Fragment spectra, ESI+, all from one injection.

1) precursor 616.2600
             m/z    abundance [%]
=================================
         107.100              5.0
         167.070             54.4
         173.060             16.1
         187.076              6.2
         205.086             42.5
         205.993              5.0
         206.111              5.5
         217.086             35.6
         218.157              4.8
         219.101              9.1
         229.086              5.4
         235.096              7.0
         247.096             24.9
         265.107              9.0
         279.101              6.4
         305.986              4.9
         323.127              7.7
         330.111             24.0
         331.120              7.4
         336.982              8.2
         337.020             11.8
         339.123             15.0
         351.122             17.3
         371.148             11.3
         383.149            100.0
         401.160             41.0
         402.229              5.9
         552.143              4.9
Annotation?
C28H42NO14+; most likely C28H38O14 as [M+NH4]+. No structure assigned. Class: Lignan glycosides. Confidence 0.98. Elutes at 220 s.
Fragment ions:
- m/z 402.229 C23H32NO5+
- m/z 337.020 C14H9O10+
- m/z 331.120 C18H19O6+
- m/z 330.111 C18H18O6+•
- m/z 323.127 C20H19O4+
- m/z 279.101 C18H15O3+
- m/z 265.107 C14H17O5+
- m/z 247.096 C14H15O4+
- m/z 235.096 C13H15O4+
- m/z 229.086 C14H13O3+
- m/z 219.101 C13H15O3+
- m/z 217.086 C13H13O3+
- m/z 205.993 C5H4NO8+
- m/z 205.086 C12H13O3+
- m/z 187.076 C12H11O2+
- m/z 173.060 C11H9O2+
- m/z 167.070 C9H11O3+

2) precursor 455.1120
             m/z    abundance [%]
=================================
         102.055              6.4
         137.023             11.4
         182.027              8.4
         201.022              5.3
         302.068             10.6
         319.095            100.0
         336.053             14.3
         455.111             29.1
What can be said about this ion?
Best ion formula, uncertain: C19H23N2O9S+. Confidence 0.68. Elutes at 221 s.
Fragment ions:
- m/z 455.111 C19H23N2O9S+ precursor
- m/z 336.053 C15H14NO6S+
- m/z 319.095 C12H19N2O6S+
- m/z 302.068 C12H16NO6S+
- m/z 201.022 C8H9O4S+
- m/z 182.027 C8H8NO2S+
- m/z 137.023 C7H5O3+
- m/z 102.055 C4H8NO2+

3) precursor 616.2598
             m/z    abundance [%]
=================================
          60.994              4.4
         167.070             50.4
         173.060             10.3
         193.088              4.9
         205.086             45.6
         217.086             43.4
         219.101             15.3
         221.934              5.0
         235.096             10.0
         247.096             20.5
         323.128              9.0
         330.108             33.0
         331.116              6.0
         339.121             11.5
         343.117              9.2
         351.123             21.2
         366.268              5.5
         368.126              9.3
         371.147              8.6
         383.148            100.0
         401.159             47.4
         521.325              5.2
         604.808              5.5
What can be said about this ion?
C28H42NO14+; most likely C28H38O14 as [M+NH4]+. No structure assigned. Class: Lignan glycosides. Confidence 0.98. Elutes at 221 s.
Fragment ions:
- m/z 330.108 C18H18O6+•
- m/z 323.128 C20H19O4+
- m/z 247.096 C14H15O4+
- m/z 235.096 C13H15O4+
- m/z 219.101 C13H15O3+
- m/z 217.086 C13H13O3+
- m/z 205.086 C12H13O3+
- m/z 173.060 C11H9O2+
- m/z 167.070 C9H11O3+

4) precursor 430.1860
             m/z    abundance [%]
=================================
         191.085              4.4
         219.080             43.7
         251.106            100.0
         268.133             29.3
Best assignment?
Tentatively Asimilobine-2-O-glucoside, COc1c(OC2OC(CO)C(O)C(O)C2O)cc2c3c1-c1ccccc1CC3NCC2 or a related isomer (C23H27NO7, [M+H]+). Class: Aporphines. Confidence 0.51. Elutes at 222 s.
Fragment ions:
- m/z 268.133 C17H18NO2+
- m/z 251.106 C17H15O2+
- m/z 219.080 C16H11O+
- m/z 191.085 C15H11+
Ranked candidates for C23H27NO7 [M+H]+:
- Asimilobine-2-O-glucoside, COc1c(OC2OC(CO)C(O)C(O)C2O)cc2c3c1-c1ccccc1CC3NCC2 (0.36)
- none of these (0.64)

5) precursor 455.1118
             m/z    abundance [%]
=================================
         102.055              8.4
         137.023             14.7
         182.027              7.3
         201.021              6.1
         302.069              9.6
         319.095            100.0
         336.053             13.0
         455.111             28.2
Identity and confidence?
Best ion formula, uncertain: C19H23N2O9S+. Confidence 0.68. Elutes at 222 s.
Fragment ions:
- m/z 455.111 C19H23N2O9S+ precursor
- m/z 336.053 C15H14NO6S+
- m/z 319.095 C12H19N2O6S+
- m/z 302.069 C12H16NO6S+
- m/z 201.021 C8H9O4S+
- m/z 182.027 C8H8NO2S+
- m/z 137.023 C7H5O3+
- m/z 102.055 C4H8NO2+

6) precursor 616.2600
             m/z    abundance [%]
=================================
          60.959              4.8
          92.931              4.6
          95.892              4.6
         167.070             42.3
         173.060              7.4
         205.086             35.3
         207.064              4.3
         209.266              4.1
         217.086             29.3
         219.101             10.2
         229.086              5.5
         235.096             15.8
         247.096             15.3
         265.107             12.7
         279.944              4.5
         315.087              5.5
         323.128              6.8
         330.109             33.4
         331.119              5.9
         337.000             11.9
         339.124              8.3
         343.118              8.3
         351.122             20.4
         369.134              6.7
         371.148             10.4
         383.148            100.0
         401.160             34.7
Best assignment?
C28H42NO14+; most likely C28H38O14 as [M+NH4]+. No structure assigned. Class: Lignan glycosides. Confidence 0.98. Elutes at 222 s.
Fragment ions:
- m/z 331.119 C18H19O6+
- m/z 330.109 C18H18O6+•
- m/z 323.128 C20H19O4+
- m/z 315.087 C17H15O6+
- m/z 265.107 C14H17O5+
- m/z 247.096 C14H15O4+
- m/z 235.096 C13H15O4+
- m/z 229.086 C14H13O3+
- m/z 219.101 C13H15O3+
- m/z 217.086 C13H13O3+
- m/z 205.086 C12H13O3+
- m/z 173.060 C11H9O2+
- m/z 167.070 C9H11O3+

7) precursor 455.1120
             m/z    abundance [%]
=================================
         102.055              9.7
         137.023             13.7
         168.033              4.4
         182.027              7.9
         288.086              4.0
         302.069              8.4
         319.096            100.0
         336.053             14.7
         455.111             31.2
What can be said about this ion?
Best ion formula, uncertain: C19H23N2O9S+. Confidence 0.68. Elutes at 222 s.
Fragment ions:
- m/z 455.111 C19H23N2O9S+ precursor
- m/z 336.053 C15H14NO6S+
- m/z 319.096 C12H19N2O6S+
- m/z 302.069 C12H16NO6S+
- m/z 288.086 C15H14NO5+
- m/z 182.027 C8H8NO2S+
- m/z 168.033 C4H10NO4S+
- m/z 137.023 C7H5O3+
- m/z 102.055 C4H8NO2+

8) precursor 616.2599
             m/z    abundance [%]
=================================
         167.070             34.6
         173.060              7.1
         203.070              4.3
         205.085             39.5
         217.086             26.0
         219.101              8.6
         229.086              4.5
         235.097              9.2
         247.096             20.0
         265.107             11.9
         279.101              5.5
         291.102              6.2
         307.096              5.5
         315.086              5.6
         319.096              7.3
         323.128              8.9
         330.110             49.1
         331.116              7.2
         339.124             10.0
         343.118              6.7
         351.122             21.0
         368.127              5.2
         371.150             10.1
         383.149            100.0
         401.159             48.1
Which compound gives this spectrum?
C28H42NO14+; most likely C28H38O14 as [M+NH4]+. No structure assigned. Some main peaks are unassigned, so the spectrum may be mixed. Elutes at 223 s.

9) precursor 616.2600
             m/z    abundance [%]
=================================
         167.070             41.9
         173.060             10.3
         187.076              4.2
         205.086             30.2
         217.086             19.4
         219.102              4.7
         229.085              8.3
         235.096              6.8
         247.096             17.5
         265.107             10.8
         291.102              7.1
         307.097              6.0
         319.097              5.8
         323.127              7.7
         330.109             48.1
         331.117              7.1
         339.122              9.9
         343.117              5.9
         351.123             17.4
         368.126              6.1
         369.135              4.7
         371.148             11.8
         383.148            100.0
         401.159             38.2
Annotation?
C28H42NO14+; most likely C28H38O14 as [M+NH4]+. No structure assigned. Class: Lignan glycosides. Confidence 0.98. Elutes at 223 s.
Fragment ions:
- m/z 331.117 C18H19O6+
- m/z 330.109 C18H18O6+•
- m/z 323.127 C20H19O4+
- m/z 319.097 C20H15O4+
- m/z 307.097 C19H15O4+
- m/z 291.102 C19H15O3+
- m/z 265.107 C14H17O5+
- m/z 247.096 C14H15O4+
- m/z 235.096 C13H15O4+
- m/z 219.102 C13H15O3+
- m/z 217.086 C13H13O3+
- m/z 205.086 C12H13O3+
- m/z 187.076 C12H11O2+
- m/z 173.060 C11H9O2+
- m/z 167.070 C9H11O3+

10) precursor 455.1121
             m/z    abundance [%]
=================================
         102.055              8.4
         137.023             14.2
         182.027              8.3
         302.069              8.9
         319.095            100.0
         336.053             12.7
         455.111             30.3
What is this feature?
Best ion formula, uncertain: C19H23N2O9S+. Confidence 0.68. Elutes at 224 s.
Fragment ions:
- m/z 455.111 C19H23N2O9S+ precursor
- m/z 336.053 C15H14NO6S+
- m/z 319.095 C12H19N2O6S+
- m/z 302.069 C12H16NO6S+
- m/z 182.027 C8H8NO2S+
- m/z 137.023 C7H5O3+
- m/z 102.055 C4H8NO2+

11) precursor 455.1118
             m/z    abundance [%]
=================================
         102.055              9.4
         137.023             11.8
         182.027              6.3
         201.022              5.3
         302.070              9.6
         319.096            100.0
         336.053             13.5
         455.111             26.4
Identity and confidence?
Best ion formula, uncertain: C19H23N2O9S+. Confidence 0.68. Elutes at 224 s.
Fragment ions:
- m/z 455.111 C19H23N2O9S+ precursor
- m/z 336.053 C15H14NO6S+
- m/z 319.096 C12H19N2O6S+
- m/z 302.070 C12H16NO6S+
- m/z 201.022 C8H9O4S+
- m/z 182.027 C8H8NO2S+
- m/z 137.023 C7H5O3+
- m/z 102.055 C4H8NO2+

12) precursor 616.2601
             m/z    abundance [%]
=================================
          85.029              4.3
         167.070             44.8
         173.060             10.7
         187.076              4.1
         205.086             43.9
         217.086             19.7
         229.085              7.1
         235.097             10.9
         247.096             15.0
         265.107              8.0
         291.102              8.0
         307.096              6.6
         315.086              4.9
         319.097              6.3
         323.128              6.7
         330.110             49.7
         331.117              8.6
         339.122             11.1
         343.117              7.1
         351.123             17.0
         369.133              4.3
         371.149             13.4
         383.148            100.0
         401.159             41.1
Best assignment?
C28H42NO14+; most likely C28H38O14 as [M+NH4]+. No structure assigned. Class: Lignan glycosides. Confidence 0.99. Elutes at 226 s.
Fragment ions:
- m/z 331.117 C18H19O6+
- m/z 330.110 C18H18O6+•
- m/z 323.128 C20H19O4+
- m/z 319.097 C20H15O4+
- m/z 315.086 C17H15O6+
- m/z 307.096 C19H15O4+
- m/z 291.102 C19H15O3+
- m/z 265.107 C14H17O5+
- m/z 247.096 C14H15O4+
- m/z 235.097 C13H15O4+
- m/z 229.085 C14H13O3+
- m/z 217.086 C13H13O3+
- m/z 205.086 C12H13O3+
- m/z 187.076 C12H11O2+
- m/z 173.060 C11H9O2+
- m/z 167.070 C9H11O3+
- m/z 85.029 C4H5O2+

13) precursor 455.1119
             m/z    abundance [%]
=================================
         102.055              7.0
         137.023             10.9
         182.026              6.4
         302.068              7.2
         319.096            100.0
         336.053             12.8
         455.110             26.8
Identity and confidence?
Best ion formula, uncertain: C19H23N2O9S+. Confidence 0.68. Elutes at 226 s.
Fragment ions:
- m/z 455.110 C19H23N2O9S+ precursor
- m/z 336.053 C15H14NO6S+
- m/z 319.096 C12H19N2O6S+
- m/z 182.026 C8H8NO2S+
- m/z 137.023 C7H5O3+
- m/z 102.055 C4H8NO2+

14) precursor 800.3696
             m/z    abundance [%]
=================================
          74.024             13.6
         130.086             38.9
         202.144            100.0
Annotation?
Best ion formula, uncertain: C36H59NNaO17+. This ion alone may not settle the call. Confidence 0.56. Elutes at 226 s.
Fragment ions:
- m/z 202.144 C10H20NO3+
- m/z 130.086 C6H12NO2+
- m/z 74.024 C2H4NO2+

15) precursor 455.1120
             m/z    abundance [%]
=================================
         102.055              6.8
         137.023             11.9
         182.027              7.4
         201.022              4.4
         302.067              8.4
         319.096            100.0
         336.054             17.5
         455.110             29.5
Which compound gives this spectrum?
Best ion formula, uncertain: C19H23N2O9S+. Confidence 0.68. Elutes at 227 s.
Fragment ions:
- m/z 455.110 C19H23N2O9S+ precursor
- m/z 336.054 C15H14NO6S+
- m/z 319.096 C12H19N2O6S+
- m/z 302.067 C15H12NO6+
- m/z 201.022 C8H9O4S+
- m/z 182.027 C8H8NO2S+
- m/z 137.023 C7H5O3+
- m/z 102.055 C4H8NO2+

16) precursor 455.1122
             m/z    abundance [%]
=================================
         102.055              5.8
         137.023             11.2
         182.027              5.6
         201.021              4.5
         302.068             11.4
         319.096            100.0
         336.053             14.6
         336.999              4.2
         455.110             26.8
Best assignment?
Best ion formula, uncertain: C19H23N2O9S+. Confidence 0.68. Elutes at 228 s.
Fragment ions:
- m/z 455.110 C19H23N2O9S+ precursor
- m/z 336.053 C15H14NO6S+
- m/z 319.096 C12H19N2O6S+
- m/z 302.068 C12H16NO6S+
- m/z 201.021 C8H9O4S+
- m/z 182.027 C8H8NO2S+
- m/z 137.023 C7H5O3+
- m/z 102.055 C4H8NO2+

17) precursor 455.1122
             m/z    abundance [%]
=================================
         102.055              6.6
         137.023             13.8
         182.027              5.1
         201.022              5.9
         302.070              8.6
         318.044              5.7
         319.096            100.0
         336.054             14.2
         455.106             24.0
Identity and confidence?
Best ion formula, uncertain: C19H23N2O9S+. Confidence 0.68. Elutes at 229 s.
Fragment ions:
- m/z 336.054 C15H14NO6S+
- m/z 319.096 C12H19N2O6S+
- m/z 318.044 C15H12NO5S+
- m/z 302.070 C12H16NO6S+
- m/z 201.022 C8H9O4S+
- m/z 182.027 C8H8NO2S+
- m/z 137.023 C7H5O3+
- m/z 102.055 C4H8NO2+

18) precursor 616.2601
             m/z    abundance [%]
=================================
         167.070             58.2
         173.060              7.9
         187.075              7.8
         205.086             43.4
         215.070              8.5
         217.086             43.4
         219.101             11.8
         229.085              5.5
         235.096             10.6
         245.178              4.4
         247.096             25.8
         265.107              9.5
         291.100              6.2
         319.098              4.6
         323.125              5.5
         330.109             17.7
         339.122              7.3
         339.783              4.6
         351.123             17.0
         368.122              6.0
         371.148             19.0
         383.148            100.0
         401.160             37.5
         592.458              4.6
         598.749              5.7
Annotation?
C28H42NO14+; most likely C28H38O14 as [M+NH4]+. No structure assigned. Class: Lignan glycosides. Confidence 0.98. Elutes at 231 s.
Fragment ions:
- m/z 330.109 C18H18O6+•
- m/z 319.098 C20H15O4+
- m/z 291.100 C19H15O3+
- m/z 265.107 C14H17O5+
- m/z 247.096 C14H15O4+
- m/z 235.096 C13H15O4+
- m/z 229.085 C14H13O3+
- m/z 219.101 C13H15O3+
- m/z 217.086 C13H13O3+
- m/z 215.070 C13H11O3+
- m/z 205.086 C12H13O3+
- m/z 187.075 C12H11O2+
- m/z 173.060 C11H9O2+
- m/z 167.070 C9H11O3+

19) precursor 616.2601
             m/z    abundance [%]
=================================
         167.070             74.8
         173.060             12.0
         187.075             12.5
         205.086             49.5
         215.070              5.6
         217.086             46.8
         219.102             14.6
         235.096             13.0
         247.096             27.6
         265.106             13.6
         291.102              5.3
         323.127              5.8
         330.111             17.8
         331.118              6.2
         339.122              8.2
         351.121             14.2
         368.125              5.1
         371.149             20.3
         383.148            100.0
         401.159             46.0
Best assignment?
C28H42NO14+; most likely C28H38O14 as [M+NH4]+. No structure assigned. Class: Lignan glycosides. Confidence 0.99. Elutes at 232 s.
Fragment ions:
- m/z 331.118 C18H19O6+
- m/z 330.111 C18H18O6+•
- m/z 323.127 C20H19O4+
- m/z 291.102 C19H15O3+
- m/z 265.106 C14H17O5+
- m/z 247.096 C14H15O4+
- m/z 235.096 C13H15O4+
- m/z 219.102 C13H15O3+
- m/z 217.086 C13H13O3+
- m/z 215.070 C13H11O3+
- m/z 205.086 C12H13O3+
- m/z 187.075 C12H11O2+
- m/z 173.060 C11H9O2+
- m/z 167.070 C9H11O3+

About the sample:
Organism: Peperomia obtusifolia
Instrument: Orbitrap Fusion
Study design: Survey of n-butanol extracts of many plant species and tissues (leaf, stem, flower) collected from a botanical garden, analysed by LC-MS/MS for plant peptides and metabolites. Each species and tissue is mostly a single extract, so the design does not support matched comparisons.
This injection: material: stem; setting: botanical garden, adult live plants
Study: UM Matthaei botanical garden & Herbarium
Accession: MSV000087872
